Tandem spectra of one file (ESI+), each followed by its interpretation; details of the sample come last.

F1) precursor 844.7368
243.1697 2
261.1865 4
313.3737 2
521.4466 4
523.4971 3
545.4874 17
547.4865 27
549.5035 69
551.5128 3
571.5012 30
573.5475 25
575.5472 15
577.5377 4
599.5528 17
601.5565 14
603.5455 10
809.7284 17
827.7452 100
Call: Best ion formula, uncertain: C53H98NO6+. RT = 1619 s

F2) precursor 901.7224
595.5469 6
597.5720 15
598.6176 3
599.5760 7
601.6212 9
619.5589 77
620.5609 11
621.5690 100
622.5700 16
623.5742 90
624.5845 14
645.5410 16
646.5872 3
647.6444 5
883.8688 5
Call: The ion is C57H98NaO6+. A better scan would help confirm this. RT = 1620 s

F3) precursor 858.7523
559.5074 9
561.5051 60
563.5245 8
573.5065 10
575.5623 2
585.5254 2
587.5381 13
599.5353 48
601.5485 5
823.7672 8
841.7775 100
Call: The ion is C54H100NO6+. A better scan would help confirm this. RT = 1621 s

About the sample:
Source: Homo sapiens
Mass spectrometer: LTQ Velos ETD
Study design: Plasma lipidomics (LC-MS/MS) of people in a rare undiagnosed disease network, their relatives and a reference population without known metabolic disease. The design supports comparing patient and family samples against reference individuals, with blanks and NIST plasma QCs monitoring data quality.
Sample metadata: material: blood plasma; method: LC-MS/MS lipidomics positive mode; clinical group: undiagnosed disease network participant (proband or relative)
Dataset: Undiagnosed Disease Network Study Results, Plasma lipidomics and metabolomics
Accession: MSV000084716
